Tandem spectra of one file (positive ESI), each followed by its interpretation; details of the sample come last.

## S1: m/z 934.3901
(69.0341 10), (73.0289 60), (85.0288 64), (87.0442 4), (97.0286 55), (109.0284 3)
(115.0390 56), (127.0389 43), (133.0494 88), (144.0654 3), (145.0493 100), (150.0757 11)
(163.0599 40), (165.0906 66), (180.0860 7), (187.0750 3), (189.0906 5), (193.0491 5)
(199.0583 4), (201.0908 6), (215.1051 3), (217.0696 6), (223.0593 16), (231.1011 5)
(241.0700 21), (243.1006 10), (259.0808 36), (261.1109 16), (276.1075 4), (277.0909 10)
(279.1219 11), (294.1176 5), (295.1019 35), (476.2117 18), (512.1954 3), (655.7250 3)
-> Best ion formula, uncertain: C42H64NO22+. RT 283 s.
Peak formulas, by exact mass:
  69.0341 C4H5O+
  73.0289 C3H5O2+
  85.0288 C4H5O2+
  97.0286 C5H5O2+
  115.0390 C5H7O3+
  127.0389 C6H7O3+
  133.0494 C5H9O4+
  145.0493 C6H9O4+
  150.0757 C5H12NO4+
  163.0599 C6H11O5+
  165.0906 C10H13O2+
  180.0860 C6H14NO5+
  189.0906 C12H13O2+
  193.0491 C10H9O4+
  201.0908 C13H13O2+
  223.0593 C11H11O5+
  231.1011 C14H15O3+
  241.0700 C11H13O6+
  243.1006 C15H15O3+
  259.0808 C11H15O7+
  277.0909 C11H17O8+
  279.1219 C15H19O5+
  294.1176 C11H20NO8+
  295.1019 C11H19O9+
  476.2117 C21H34NO11+

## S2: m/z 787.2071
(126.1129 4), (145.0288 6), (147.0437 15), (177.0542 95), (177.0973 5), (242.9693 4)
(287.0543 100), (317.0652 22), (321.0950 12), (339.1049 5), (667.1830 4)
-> [M+H]+ of C37H38O19; a weak lead is COc1cc(C=CC(=O)OCC2OC(Oc3c(-c4ccc(O)cc4)oc4cc(OC5OC(CO)C(O)C(O)C5O)cc(O)c4c3=O)C(O)C(O)C2O)ccc1O or something close to it. Class: Flavonoids. RT 287 s.
Peak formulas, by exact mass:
  145.0288 C9H5O2+
  147.0437 C9H7O2+
  177.0542 C10H9O3+
  287.0543 C15H11O6+
  317.0652 C16H13O7+
Possible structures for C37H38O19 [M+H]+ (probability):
  0.09 COc1cc(C=CC(=O)OCC2OC(OC3C(Oc4c(-c5ccc(O)cc5)oc5cc(O)cc(O)c5c4=O)OC(CO)C(O)C3O)C(O)C(O)C2O)ccc1O
  0.05 COc1cc(C=CC(=O)OCC2OC(Oc3c(-c4ccc(O)cc4)oc4cc(OC5OC(CO)C(O)C(O)C5O)cc(O)c4c3=O)C(O)C(O)C2O)ccc1O
  0.05 COc1cc(C=CC(=O)OC2C(Oc3cc(O)c4c(=O)c(OC5OC(CO)C(O)C(O)C5O)c(-c5ccc(O)cc5)oc4c3)OC(CO)C(O)C2O)ccc1O
  0.04 Allivictoside F, COc1cc(C=CC(=O)OC2C(Oc3c(-c4ccc(O)cc4)oc4cc(OC5OC(CO)C(O)C(O)C5O)cc(O)c4c3=O)OC(CO)C(O)C2O)ccc1O
  0.77 none of these

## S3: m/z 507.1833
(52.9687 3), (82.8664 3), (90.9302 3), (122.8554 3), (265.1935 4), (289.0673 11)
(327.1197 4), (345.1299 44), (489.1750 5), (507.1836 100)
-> Best ion formula, uncertain: C23H32NaO11+. RT 289 s.
Peak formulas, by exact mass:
  289.0673 C13H14NaO6+
  327.1197 C17H20NaO5+
  345.1299 C17H22NaO6+
  507.1836 C23H32NaO11+ precursor

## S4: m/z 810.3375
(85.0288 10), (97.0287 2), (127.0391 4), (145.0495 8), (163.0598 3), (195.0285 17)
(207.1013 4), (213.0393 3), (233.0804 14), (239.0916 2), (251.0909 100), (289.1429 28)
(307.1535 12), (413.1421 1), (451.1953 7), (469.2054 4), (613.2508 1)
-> Best ion formula, uncertain: C35H56NO20+. A better scan would help confirm this. RT 292 s.
Peak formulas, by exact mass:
  85.0288 C4H5O2+
  127.0391 C6H7O3+
  145.0495 C6H9O4+
  195.0285 C9H7O5+
  207.1013 C12H15O3+
  233.0804 C13H13O4+
  251.0909 C13H15O5+
  289.1429 C17H21O4+
  307.1535 C17H23O5+
  451.1953 C23H31O9+

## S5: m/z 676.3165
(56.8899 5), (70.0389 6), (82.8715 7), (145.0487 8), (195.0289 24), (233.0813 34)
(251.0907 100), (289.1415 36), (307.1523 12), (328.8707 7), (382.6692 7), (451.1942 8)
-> Best ion formula, uncertain: C31H50NO15+. This ion alone may not settle the call. RT 292 s.
Peak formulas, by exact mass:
  145.0487 C6H9O4+
  195.0289 C9H7O5+
  233.0813 C13H13O4+
  251.0907 C13H15O5+

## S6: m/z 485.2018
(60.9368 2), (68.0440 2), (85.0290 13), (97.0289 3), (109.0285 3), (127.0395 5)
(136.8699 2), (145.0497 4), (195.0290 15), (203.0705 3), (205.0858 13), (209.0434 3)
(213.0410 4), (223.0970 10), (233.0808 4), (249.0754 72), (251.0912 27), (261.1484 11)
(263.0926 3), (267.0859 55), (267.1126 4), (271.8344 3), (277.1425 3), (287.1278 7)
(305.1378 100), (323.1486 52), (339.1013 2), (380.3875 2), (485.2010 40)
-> Best ion formula, uncertain: C23H33O11+. RT 296 s.
Peak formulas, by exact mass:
  85.0290 C4H5O2+
  127.0395 C6H7O3+
  195.0290 C9H7O5+
  205.0858 C12H13O3+
  223.0970 C12H15O4+
  233.0808 C13H13O4+
  249.0754 C13H13O5+
  251.0912 C13H15O5+
  261.1484 C16H21O3+
  267.0859 C13H15O6+
  287.1278 C17H19O4+
  305.1378 C17H21O5+
  323.1486 C17H23O6+
  485.2010 C23H33O11+ precursor

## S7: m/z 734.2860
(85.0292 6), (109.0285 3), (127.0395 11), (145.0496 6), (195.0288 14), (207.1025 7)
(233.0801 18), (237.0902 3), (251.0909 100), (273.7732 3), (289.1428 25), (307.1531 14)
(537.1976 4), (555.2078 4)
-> C32H48NO18+; most likely C32H44O18 as [M+NH4]+. No structure assigned. RT 306 s.
Peak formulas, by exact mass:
  85.0292 C4H5O2+
  127.0395 C6H7O3+
  145.0496 C6H9O4+
  195.0288 C9H7O5+
  207.1025 C12H15O3+
  233.0801 C13H13O4+
  251.0909 C13H15O5+
  289.1428 C17H21O4+
  307.1531 C17H23O5+
  537.1976 C26H33O12+
  555.2078 C26H35O13+

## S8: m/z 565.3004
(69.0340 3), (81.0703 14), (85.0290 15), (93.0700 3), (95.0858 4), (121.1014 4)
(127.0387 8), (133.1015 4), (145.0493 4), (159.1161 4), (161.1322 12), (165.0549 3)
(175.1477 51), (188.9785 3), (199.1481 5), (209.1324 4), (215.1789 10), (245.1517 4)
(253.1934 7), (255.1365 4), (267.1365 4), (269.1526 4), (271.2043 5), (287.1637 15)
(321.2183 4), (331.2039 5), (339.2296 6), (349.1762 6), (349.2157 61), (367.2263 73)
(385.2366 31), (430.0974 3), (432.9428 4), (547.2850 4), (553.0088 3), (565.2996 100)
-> C30H45O10+; most likely C30H44O10 as [M+H]+. No structure assigned. Class: Steroids and steroid derivatives. RT 306 s.
Peak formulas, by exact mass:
  69.0340 C4H5O+
  81.0703 C6H9+
  85.0290 C4H5O2+
  93.0700 C7H9+
  95.0858 C7H11+
  121.1014 C9H13+
  127.0387 C6H7O3+
  133.1015 C10H13+
  145.0493 C6H9O4+
  159.1161 C12H15+
  161.1322 C12H17+
  165.0549 C9H9O3+
  175.1477 C13H19+
  199.1481 C15H19+
  209.1324 C16H17+
  215.1789 C16H23+
  269.1526 C18H21O2+
  287.1637 C18H23O3+
  367.2263 C24H31O3+
  385.2366 C24H33O4+
  565.2996 C30H45O10+ precursor
Possible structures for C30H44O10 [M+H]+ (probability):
  0.06 CC12CCC(OC3OC(CO)C(O)C(O)C3O)CC1CCC1C2CCC2(C)C(c3ccc(=O)oc3)C(O)CC12O
  0.05 CC12CCC(OC3OC(CO)C(O)C(O)C3O)CC1(O)CCC1C2CCC2(C)C(c3ccc(=O)oc3)CCC12O (in silico)
  0.89 none of these

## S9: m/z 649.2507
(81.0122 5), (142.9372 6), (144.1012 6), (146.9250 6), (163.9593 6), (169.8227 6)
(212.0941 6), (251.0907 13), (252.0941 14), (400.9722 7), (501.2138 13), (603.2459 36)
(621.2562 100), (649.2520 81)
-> Precursor loses CO to 621.2562, CH2O2 to 603.2459. Candidate ion formulas, none certain: C36H38N2NaO8+, score 0.38; C33H37N4O10+, score 0.09. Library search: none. RT 306 s.

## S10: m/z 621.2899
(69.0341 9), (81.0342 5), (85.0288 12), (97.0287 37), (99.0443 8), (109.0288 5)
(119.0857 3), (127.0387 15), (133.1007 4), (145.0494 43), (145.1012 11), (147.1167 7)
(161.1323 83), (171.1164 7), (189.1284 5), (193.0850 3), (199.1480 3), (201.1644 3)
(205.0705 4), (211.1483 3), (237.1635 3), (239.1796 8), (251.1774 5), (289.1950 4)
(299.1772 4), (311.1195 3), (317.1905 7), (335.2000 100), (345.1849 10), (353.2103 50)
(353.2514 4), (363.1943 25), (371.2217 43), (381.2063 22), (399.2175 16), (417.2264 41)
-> C32H45O12+; most likely C32H44O12 as [M+H]+. No structure assigned. Class: Steroids and steroid derivatives. RT 308 s.
Peak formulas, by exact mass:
  69.0341 C4H5O+
  81.0342 C5H5O+
  85.0288 C4H5O2+
  97.0287 C5H5O2+
  99.0443 C5H7O2+
  109.0288 C6H5O2+
  127.0387 C6H7O3+
  133.1007 C10H13+
  145.0494 C6H9O4+
  145.1012 C11H13+
  147.1167 C11H15+
  161.1323 C12H17+
  171.1164 C13H15+
  205.0705 C8H13O6+
  239.1796 C18H23+
  317.1905 C23H25O+
  335.2000 C23H27O2+
  353.2103 C23H29O3+
  371.2217 C23H31O4+
  381.2063 C24H29O4+
  399.2175 C24H31O5+
  417.2264 C24H33O6+
Possible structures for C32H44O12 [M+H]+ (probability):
  0.09 Lanceotoxin A, CC(=O)OC12CCC3C(CCC4(C)C(c5ccc(=O)oc5)CCC34O)C1(C=O)CCC(OC(=O)C(O)C(O)C(O)C(C)O)C2
  0.05 CC(=O)OC1C(O)C(CO)OC(OC2CCC3(C=O)C4CCC5(C)C(c6ccc(=O)oc6)CCC5(O)C4CCC3(O)C2)C1O (in silico)
  0.86 none of these

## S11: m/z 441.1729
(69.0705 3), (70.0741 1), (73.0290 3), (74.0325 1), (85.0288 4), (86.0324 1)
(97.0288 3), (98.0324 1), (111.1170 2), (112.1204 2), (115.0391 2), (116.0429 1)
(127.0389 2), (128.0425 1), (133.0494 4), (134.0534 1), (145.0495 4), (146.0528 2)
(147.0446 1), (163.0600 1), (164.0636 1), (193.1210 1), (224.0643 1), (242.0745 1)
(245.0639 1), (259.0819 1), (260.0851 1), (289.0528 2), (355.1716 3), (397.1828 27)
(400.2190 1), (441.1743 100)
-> C19H30NaO10+; most likely C19H30O10 as [M+Na]+. No structure assigned. A better scan would help confirm this. RT 308 s.
Peak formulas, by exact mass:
  69.0705 C5H9+
  73.0290 C3H5O2+
  85.0288 C4H5O2+
  97.0288 C5H5O2+
  111.1170 C8H15+
  115.0391 C5H7O3+
  127.0389 C6H7O3+
  133.0494 C5H9O4+
  145.0495 C6H9O4+
  163.0600 C6H11O5+
  289.0528 C9H14NaO9+
  397.1828 C18H30NaO8+
  441.1743 C19H30NaO10+ precursor
Possible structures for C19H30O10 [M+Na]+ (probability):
  0.15 CC(C)C1=CC(OC2OC(COC(=O)CC(=O)O)C(O)C(O)C2O)C(C)(O)CC1
  0.04 C=CC(C)(O)CCC=C(C)COC1OC(COC(=O)CC(=O)O)C(O)C(O)C1O (in silico)
  0.81 none of these

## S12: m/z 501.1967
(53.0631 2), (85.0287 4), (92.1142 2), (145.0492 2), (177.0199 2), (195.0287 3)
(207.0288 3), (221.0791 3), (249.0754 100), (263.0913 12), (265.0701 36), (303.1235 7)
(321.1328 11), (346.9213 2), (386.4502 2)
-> C23H33O12+; most likely C23H32O12 as [M+H]+. No structure assigned. RT 312 s.
Peak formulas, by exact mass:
  249.0754 C13H13O5+
  263.0913 C14H15O5+
  265.0701 C13H13O6+
  303.1235 C17H19O5+
  321.1328 C17H21O6+

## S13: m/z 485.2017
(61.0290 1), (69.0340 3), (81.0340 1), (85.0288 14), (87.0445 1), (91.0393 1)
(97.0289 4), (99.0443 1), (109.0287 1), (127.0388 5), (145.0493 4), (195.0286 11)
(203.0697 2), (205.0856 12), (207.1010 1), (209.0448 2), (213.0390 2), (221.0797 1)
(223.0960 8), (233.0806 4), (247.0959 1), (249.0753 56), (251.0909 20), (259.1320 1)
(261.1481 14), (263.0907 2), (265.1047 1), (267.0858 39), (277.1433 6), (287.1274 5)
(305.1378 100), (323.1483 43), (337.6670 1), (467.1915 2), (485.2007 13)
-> Best ion formula, uncertain: C23H33O11+. RT 326 s.
Peak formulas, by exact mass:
  85.0288 C4H5O2+
  127.0388 C6H7O3+
  145.0493 C6H9O4+
  195.0286 C9H7O5+
  205.0856 C12H13O3+
  223.0960 C12H15O4+
  233.0806 C13H13O4+
  249.0753 C13H13O5+
  251.0909 C13H15O5+
  261.1481 C16H21O3+
  267.0858 C13H15O6+
  277.1433 C16H21O4+
  287.1274 C17H19O4+
  305.1378 C17H21O5+
  323.1483 C17H23O6+
  485.2007 C23H33O11+ precursor

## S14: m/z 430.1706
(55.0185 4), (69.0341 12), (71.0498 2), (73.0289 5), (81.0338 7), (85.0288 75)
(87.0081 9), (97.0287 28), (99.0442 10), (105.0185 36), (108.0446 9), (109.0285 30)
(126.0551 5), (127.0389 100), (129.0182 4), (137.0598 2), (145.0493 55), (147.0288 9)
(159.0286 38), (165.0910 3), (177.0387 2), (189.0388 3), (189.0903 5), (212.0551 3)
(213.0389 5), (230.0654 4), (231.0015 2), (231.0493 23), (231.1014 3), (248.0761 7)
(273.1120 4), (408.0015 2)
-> [M+NH4]+ of C19H24O10; a weak lead is C=CCc1ccc(OC2OC(COC(=O)CC(=O)O)C(O)C(O)C2O)c(OC)c1 or something close to it. RT 328 s.
Peak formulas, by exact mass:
  55.0185 C3H3O+
  69.0341 C4H5O+
  73.0289 C3H5O2+
  81.0338 C5H5O+
  85.0288 C4H5O2+
  87.0081 C3H3O3+
  97.0287 C5H5O2+
  99.0442 C5H7O2+
  105.0185 C3H5O4+
  109.0285 C6H5O2+
  127.0389 C6H7O3+
  129.0182 C5H5O4+
  145.0493 C6H9O4+
  147.0288 C5H7O5+
  159.0286 C6H7O5+
  189.0903 C12H13O2+
  213.0389 C9H9O6+
  230.0654 C9H12NO6+
  231.0493 C9H11O7+
  248.0761 C9H14NO7+
Possible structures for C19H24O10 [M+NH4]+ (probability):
  0.26 C=CCc1ccc(OC2OC(COC(=O)CC(=O)O)C(O)C(O)C2O)c(OC)c1
  0.74 none of these

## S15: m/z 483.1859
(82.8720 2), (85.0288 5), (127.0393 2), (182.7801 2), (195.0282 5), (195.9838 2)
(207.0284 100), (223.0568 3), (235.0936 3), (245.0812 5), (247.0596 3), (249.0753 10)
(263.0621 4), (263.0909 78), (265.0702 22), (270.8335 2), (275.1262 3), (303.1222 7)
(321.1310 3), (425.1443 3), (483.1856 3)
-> Best ion formula, uncertain: C23H31O11+. RT 340 s.
Peak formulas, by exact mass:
  85.0288 C4H5O2+
  195.0282 C9H7O5+
  207.0284 C10H7O5+
  245.0812 C14H13O4+
  249.0753 C13H13O5+
  263.0909 C14H15O5+
  265.0702 C13H13O6+
  303.1222 C17H19O5+
  483.1856 C23H31O11+ precursor

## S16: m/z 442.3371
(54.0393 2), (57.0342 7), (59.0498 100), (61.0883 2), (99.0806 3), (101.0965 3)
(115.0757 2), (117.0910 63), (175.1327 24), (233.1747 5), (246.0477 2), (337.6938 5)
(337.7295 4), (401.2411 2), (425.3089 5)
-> [M+NH4]+ of C21H44O8, probably PPG (7), CC(O)COC(C)COC(C)COC(C)COC(C)COC(C)COC(C)CO. RT 367 s.
Peak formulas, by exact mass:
  57.0342 C3H5O+
  59.0498 C3H7O+
  117.0910 C6H13O2+
  175.1327 C9H19O3+
  233.1747 C12H25O4+
Possible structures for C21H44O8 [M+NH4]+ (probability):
  0.86 PPG (7), CC(O)COC(C)COC(C)COC(C)COC(C)COC(C)COC(C)CO
  0.03 CC(O)COCC(C)OCC(C)OCC(C)OCC(C)OCC(C)OCC(C)O
  0.11 none of these

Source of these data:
Sample origin: Adromischus cristatus
MS platform: Orbitrap Fusion
Study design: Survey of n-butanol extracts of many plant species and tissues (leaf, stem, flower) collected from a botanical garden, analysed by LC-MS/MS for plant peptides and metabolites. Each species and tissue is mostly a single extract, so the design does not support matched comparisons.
Material: flower
Setting: botanical garden, adult live plants
Dataset: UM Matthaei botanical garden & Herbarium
